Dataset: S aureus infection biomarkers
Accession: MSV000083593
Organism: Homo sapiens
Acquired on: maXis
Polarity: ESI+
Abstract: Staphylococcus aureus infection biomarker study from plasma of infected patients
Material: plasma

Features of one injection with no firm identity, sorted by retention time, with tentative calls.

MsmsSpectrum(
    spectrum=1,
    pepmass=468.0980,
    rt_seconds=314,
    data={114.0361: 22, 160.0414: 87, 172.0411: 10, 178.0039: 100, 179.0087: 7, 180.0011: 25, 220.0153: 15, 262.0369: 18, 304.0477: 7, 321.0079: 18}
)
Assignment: Tentatively COC(=O)C(NC(=O)c1c(-c2ccccc2Cl)noc1C)C1NC(C(=O)O)C(C)(C)S1 (C20H22ClN3O6S, [M+H]+). Confidence 0.68.
Possible structures for C20H22ClN3O6S [M+H]+ (probability): COC(=O)C(NC(=O)c1c(-c2ccccc2Cl)noc1C)C1NC(C(=O)O)C(C)(C)S1 0.68 | other 0.32
Assigned peaks: 321.0079 = C14H10ClN2O3S+ | 178.0039 = C9H5ClNO+ | 172.0411 = C7H10NO2S+ | 160.0414 = C6H10NO2S+ | 114.0361 = C5H8NS+

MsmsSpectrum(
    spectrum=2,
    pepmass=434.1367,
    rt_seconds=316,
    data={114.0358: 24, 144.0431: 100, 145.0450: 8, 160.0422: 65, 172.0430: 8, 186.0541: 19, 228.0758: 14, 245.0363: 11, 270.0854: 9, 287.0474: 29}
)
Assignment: Tentatively COC(=O)C(NC(=O)c1c(-c2ccccc2)noc1C)C1NC(C(=O)O)C(C)(C)S1 or a related isomer (C20H23N3O6S, [M+H]+). Likely class: Carboxylic acids and derivatives. Confidence 0.52.
Possible structures for C20H23N3O6S [M+H]+ (probability): COC(=O)C(NC(=O)c1c(-c2ccccc2)noc1C)C1NC(C(=O)O)C(C)(C)S1 0.25 | other 0.75
Assigned peaks: 287.0474 = C14H11N2O3S+ | 270.0854 = C14H12N3O3+ | 245.0363 = C12H9N2O2S+ | 228.0758 = C12H10N3O2+ | 160.0422 = C6H10NO2S+ | 144.0431 = C9H6NO+ | 114.0358 = C5H8NS+

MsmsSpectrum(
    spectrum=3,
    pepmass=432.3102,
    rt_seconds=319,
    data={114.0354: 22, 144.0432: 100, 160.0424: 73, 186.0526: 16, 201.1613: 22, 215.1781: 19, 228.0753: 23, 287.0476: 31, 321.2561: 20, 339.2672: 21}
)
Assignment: [M+H-H2O]+ of C26H43NO5; probably Glycoursodeoxycholic acid, CC(CCC(=O)NCC(=O)O)C1CCC2C3C(O)CC4CC(O)CCC4(C)C3CCC12C or a near isomer. Confidence 0.76.
Assigned peaks: 339.2672 = C24H35O+ loss of C2H7NO3 | 321.2561 = C24H33+ | 228.0753 = C14H12O3+• | 215.1781 = C16H23+ | 201.1613 = C15H21+ | 186.0526 = C11H8NO2+ | 144.0432 = C9H6NO+

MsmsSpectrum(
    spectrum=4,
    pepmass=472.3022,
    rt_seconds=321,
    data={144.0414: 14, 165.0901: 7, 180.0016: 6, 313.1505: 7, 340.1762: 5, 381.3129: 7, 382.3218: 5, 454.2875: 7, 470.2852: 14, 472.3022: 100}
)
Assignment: Tentatively Glycoursodeoxycholic acid, CC(CCC(=O)NCC(=O)O)C1CCC2C3C(O)CC4CC(O)CCC4(C)C3CCC12C or a related isomer (C26H43NO5, [M+Na]+). A better scan would help confirm this. Confidence 0.54.
Possible structures for C26H43NO5 [M+Na]+ (probability): glycodeoxycholic acid, CC(CCC(=O)NCC(=O)O)C1CCC2C3CCC4CC(O)CCC4(C)C3CC(O)C12C 0.20 | Glycohyodeoxycholic acid, CC(CCC(=O)NCC(=O)O)C1CCC2C3CC(O)C4CC(O)CCC4(C)C3CCC12C 0.05 | Glycoursodeoxycholic acid, CC(CCC(=O)NCC(=O)O)C1CCC2C3C(O)CC4CC(O)CCC4(C)C3CCC12C 0.03 | other 0.72
Assigned peaks: 472.3022 = C26H43NNaO5+ precursor | 454.2875 = C26H41NNaO4+ loss of H2O | 381.3129 = C25H42NaO+ loss of CHNO4 | 180.0016 = C6H5NaO5+• | 165.0901 = C10H13O2+ | 144.0414 = C7H7NNaO+

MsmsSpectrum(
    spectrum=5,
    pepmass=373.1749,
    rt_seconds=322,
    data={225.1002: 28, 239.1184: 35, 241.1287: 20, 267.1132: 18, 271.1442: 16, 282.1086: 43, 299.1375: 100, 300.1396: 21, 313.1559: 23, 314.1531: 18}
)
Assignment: Not annotated.

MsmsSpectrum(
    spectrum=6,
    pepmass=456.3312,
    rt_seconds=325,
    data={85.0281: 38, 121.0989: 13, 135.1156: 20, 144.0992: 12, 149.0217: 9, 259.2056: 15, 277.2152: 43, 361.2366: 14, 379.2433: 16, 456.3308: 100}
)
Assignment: Tentative composition C25H46NO6+. A better scan would help confirm this. Confidence 0.78.
Assigned peaks: 456.3308 = C25H46NO6+ precursor | 379.2433 = C22H35O5+ loss of C3H11NO | 361.2366 = C22H33O4+ loss of C3H13NO2 | 277.2152 = C18H29O2+ | 149.0217 = C8H5O3+ | 135.1156 = C10H15+ | 85.0281 = C4H5O2+

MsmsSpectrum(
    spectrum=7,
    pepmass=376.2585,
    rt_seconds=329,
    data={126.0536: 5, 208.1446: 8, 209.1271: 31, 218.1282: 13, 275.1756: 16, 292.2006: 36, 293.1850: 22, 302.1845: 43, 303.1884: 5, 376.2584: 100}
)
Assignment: Likely CC(C)(C)C(=O)Nc1cc(NC(=O)C(C)(C)C)cc(NC(=O)C(C)(C)C)c1 (C21H33N3O3, [M+H]+). Confidence 0.70.
Possible structures for C21H33N3O3 [M+H]+ (probability): CC(C)(C)C(=O)Nc1cc(NC(=O)C(C)(C)C)cc(NC(=O)C(C)(C)C)c1 0.70 | other 0.30
Assigned peaks: 376.2584 = C21H34N3O3+ precursor | 302.1845 = C17H24N3O2+ loss of C4H10O | 293.1850 = C16H25N2O3+ loss of C5H9N | 292.2006 = C16H26N3O2+ (*Nc1cc(NC(=O)C(C)(C)C)cc(NC(=O)C(C)(C)C)c1) | 218.1282 = C12H16N3O+ | 209.1271 = C11H17N2O2+ | 208.1446 = C13H20O2+• | 126.0536 = C6H8NO2+

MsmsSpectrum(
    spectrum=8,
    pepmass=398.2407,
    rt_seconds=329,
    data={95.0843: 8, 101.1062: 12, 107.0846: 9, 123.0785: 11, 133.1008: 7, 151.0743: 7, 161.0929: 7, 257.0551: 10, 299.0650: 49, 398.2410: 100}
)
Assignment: Ion formula C21H33N3NaO3+; adduct and structure open. Another ion of the same compound would help confirm this.

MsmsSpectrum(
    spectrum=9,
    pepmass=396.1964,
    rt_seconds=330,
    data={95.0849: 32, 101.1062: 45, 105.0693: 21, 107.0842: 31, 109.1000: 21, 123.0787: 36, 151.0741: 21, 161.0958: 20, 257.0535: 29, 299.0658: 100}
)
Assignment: Low-mass fragments fit 109.1000 C8H13+, 107.0842 C8H11+, 105.0693 C8H9+, 101.1062 C5H13N2+, 95.0849 C7H11+.

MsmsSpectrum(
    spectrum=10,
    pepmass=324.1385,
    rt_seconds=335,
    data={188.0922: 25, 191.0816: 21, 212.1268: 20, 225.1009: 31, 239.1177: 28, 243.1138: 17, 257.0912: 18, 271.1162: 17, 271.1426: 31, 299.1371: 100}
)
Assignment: Reads as calcium adduct ion (CaC16H27NOCl+). Confidence 0.65.

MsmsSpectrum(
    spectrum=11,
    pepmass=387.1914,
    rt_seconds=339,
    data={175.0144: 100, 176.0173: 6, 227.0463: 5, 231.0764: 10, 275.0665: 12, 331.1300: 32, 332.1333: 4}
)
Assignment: Tentative composition C19H32O6P+. Confidence 0.66.
Possible structures for C19H31O6P [M+H]+ (probability): CC(C)(C)c1ccc(OP2(=O)OCC(CO)(CO)CO2)c(C(C)(C)C)c1 (in silico) 0.18 | other 0.82
Assigned peaks: 331.1300 = C15H24O6P+ loss of C4H8 | 275.0665 = C11H16O6P+ | 231.0764 = C10H16O4P+ | 227.0463 = C10H12O4P+ | 175.0144 = C6H8O4P+

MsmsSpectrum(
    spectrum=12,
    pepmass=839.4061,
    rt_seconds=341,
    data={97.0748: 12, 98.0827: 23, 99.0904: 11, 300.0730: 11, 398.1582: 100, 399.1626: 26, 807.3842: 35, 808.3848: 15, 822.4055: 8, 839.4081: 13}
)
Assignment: Likely formula C43H58N4O13 ([M+H]+, ion C43H59N4O13+). Confidence 0.88.
Possible structures for C43H58N4O13 [M+H]+ (probability): COC1C=COC2(C)Oc3c(C)c(O)c4c(O)c(c(C=NN5CCN(C)CC5)c(O)c4c3C2=O)NC(=O)C2(C)OC2C=CC(C)C(O)C(C)C(O)C(C)C(OC(C)=O)C1C 0.05 | COC1C=COC2(C)Oc3c(C)c(O)c4c(O)c(c(C=NN5CCN(C)CC5)c(O)c4c3C2=O)NC(=O)C(C)=CC=CC(C)C(O)C(CO)C(O)C(C)C(OC(C)=O)C1C 0.04 | COC1C=COC2(C)Oc3c(C)c(O)c4c(O)c(c(C=NN5CCN(C)CC5)c(O)c4c3C2=O)NC(=O)C(C)=CC=CC(C)C(O)C(C)C(O)C(C)C(OC(C)=O)C1(C)O 0.04 | COC1C=COC2(C)Oc3c(C)c(O)c4c(O)c(c(C=[N+]([O-])N5CCN(C)CC5)c(O)c4c3C2=O)NC(=O)C(C)=CC=CC(C)C(O)C(C)C(O)C(C)C(OC(C)=O)C1C 0.04 | other 0.83
Assigned peaks: 839.4081 = C43H59N4O13+ precursor | 398.1582 = C22H24NO6+ | 300.0730 = C18H10N3O2+ | 99.0904 = C5H11N2+ | 97.0748 = C5H9N2+

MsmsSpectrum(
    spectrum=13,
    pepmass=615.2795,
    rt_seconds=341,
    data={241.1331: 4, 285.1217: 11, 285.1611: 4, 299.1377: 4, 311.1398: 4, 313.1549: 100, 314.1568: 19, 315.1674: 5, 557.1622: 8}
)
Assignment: Likely formula C34H38N4O7 ([M+H]+, ion C34H39N4O7+). Confidence 0.83.
Assigned peaks: 315.1674 = C18H23N2O3+ | 299.1377 = C17H19N2O3+ | 285.1611 = C22H21+ | 285.1217 = C16H17N2O3+ | 241.1331 = C15H17N2O+

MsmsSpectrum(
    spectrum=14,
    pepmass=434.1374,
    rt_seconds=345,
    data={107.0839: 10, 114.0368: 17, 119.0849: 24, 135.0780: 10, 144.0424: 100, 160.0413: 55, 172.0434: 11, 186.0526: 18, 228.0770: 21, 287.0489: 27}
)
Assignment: Tentatively COC(=O)C(NC(=O)c1c(-c2ccccc2)noc1C)C1NC(C(=O)O)C(C)(C)S1 or a related isomer (C20H23N3O6S, [M+H]+). Confidence 0.51.
Possible structures for C20H23N3O6S [M+H]+ (probability): COC(=O)C(NC(=O)c1c(-c2ccccc2)noc1C)C1NC(C(=O)O)C(C)(C)S1 0.25 | other 0.75
Assigned peaks: 160.0413 = C6H10NO2S+ | 144.0424 = C9H6NO+ | 135.0780 = C7H9N3+• | 119.0849 = C9H11+ | 114.0368 = C5H8NS+ | 107.0839 = C8H11+

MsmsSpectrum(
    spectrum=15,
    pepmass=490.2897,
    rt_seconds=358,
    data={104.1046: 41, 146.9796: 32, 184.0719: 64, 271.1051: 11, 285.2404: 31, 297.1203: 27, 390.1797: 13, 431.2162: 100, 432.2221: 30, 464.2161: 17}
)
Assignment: Tentatively the lipid LPC 14:0 (C22H46NO7P, [M+Na]+). Confidence 0.65.
Assigned peaks: 431.2162 = C19H37NaO7P+ loss of C3H9N | 285.2404 = C17H33O3+ | 271.1051 = C11H21NaO4P+

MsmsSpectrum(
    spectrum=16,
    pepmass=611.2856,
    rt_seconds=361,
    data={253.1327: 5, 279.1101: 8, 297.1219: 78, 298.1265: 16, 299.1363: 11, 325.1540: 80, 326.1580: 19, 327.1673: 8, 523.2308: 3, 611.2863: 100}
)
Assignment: Tentative composition C35H39N4O6+. Confidence 0.58.
Possible structures for C35H38N4O6 [M+H]+ (probability): C=CC1=C(C)C(C=c2[nH]c(=Cc3[nH]c(C=C4NC(=O)C(C)=C4C=C)c(C)c3CCC(=O)OCC)c(CCC(=O)O)c2C)=NC1=O (in silico) 0.07 | C=CC1=C(C)C(O)=NC1=Cc1[nH]c(C=C2N=C(C=C3N=C(O)C(C=C)=C3C)C(C)=C2CCC(=O)OC)c(CCC(=O)OC)c1C 0.06 | C=CC1=C(C)C(=Cc2[nH]c(C=c3[nH]c(=CC4=NC(=O)C(C)=C4C=C)c(C)c3CCC(=O)O)c(CCC(=O)OCC)c2C)NC1=O (in silico) 0.03 | other 0.84
Assigned peaks: 611.2863 = C35H39N4O6+ precursor | 523.2308 = C31H31N4O4+ loss of C4H8O2 | 327.1673 = C19H23N2O3+ | 325.1540 = C19H21N2O3+ | 299.1363 = C17H19N2O3+ | 297.1219 = C17H17N2O3+ | 279.1101 = C17H15N2O2+ | 253.1327 = C16H17N2O+

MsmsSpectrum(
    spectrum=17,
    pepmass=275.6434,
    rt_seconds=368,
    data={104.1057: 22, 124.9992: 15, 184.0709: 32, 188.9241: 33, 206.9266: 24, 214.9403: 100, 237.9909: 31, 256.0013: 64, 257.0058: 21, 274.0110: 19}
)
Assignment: Unknown.

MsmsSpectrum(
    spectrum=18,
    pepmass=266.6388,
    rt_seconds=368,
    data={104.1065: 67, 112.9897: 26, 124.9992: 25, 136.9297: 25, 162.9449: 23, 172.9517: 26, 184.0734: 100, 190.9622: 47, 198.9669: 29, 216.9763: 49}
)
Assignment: Unassigned.

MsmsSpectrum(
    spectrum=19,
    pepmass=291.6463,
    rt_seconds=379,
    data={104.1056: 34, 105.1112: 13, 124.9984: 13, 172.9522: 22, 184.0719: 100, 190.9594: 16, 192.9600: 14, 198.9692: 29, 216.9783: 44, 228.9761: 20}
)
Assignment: Not annotated.

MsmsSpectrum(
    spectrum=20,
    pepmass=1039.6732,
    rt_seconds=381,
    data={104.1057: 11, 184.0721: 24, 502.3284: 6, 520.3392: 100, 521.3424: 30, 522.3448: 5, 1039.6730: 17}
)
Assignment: Tentative composition C52H101N2O14P2+. Some main peaks are unassigned, so the spectrum may be mixed.

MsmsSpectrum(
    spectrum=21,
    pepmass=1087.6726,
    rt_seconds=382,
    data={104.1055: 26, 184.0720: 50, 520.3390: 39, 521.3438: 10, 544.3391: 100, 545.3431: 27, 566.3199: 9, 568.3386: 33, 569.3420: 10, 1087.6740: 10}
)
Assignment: Ion formula C56H101N2O14P2+; adduct and structure open. Some main peaks are unassigned, so the spectrum may be mixed.

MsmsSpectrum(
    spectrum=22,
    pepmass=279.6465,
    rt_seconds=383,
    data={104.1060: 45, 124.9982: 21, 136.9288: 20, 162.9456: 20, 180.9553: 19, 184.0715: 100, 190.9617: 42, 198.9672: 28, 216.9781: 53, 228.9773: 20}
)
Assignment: Unknown.

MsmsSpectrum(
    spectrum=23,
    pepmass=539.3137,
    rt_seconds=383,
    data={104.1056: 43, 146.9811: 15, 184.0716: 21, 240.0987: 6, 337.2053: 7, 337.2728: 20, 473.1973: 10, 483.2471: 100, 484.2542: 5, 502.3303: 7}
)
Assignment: Losses from the precursor: C4H8 to 483.2471. Low-mass fragments fit 104.1056 C5H14NO+.

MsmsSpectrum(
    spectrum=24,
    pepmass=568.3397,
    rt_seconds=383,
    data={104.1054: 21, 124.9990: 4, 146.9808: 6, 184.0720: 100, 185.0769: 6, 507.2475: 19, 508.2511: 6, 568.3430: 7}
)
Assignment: Probably LPC 22:6, C30H50NO7P, as [M+H]+. Confidence 0.86.
Assigned peaks: 184.0720 = C5H15NO4P+ | 124.9990 = C2H6O4P+ | 104.1054 = C5H14NO+

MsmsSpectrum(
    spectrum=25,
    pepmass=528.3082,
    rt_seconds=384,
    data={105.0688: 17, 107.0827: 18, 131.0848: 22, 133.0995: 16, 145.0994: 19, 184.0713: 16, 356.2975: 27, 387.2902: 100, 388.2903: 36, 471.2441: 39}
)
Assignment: Ion formula C27H47NO7P+; adduct and structure open.

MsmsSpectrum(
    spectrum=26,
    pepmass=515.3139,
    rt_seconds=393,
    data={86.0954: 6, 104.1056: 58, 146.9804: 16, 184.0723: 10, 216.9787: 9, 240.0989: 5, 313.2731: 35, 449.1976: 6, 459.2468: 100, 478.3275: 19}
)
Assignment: Low-mass fragments fit 104.1056 C5H14NO+, 86.0954 C5H12N+.

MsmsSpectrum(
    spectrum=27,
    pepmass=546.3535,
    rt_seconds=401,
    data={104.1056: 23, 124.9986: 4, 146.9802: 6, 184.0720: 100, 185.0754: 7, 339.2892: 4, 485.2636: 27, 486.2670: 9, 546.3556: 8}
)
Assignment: Probably LPC 20:3, C28H52NO7P, as [M+H]+. Confidence 0.72.
Assigned peaks: 546.3556 = C28H53NO7P+ precursor | 339.2892 = C21H39O3+ | 184.0720 = C5H15NO4P+ | 124.9986 = C2H6O4P+ | 104.1056 = C5H14NO+

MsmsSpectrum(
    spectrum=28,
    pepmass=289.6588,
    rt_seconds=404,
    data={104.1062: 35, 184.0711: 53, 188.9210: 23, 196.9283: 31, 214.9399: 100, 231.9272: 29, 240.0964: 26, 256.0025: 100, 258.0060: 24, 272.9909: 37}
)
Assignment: Unknown.

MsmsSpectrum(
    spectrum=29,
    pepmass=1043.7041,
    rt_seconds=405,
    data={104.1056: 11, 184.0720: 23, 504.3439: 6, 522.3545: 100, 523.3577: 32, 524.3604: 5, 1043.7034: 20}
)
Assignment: Ion formula C52H105N2O14P2+; adduct and structure open. Some main peaks are unassigned, so the spectrum may be mixed.

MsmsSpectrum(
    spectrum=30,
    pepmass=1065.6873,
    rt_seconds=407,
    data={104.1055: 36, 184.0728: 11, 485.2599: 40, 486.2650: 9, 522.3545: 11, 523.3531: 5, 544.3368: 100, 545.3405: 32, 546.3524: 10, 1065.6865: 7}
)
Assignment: Ion formula C52H104N2NaO14P2+; adduct and structure open. Some main peaks are unassigned, so the spectrum may be mixed.
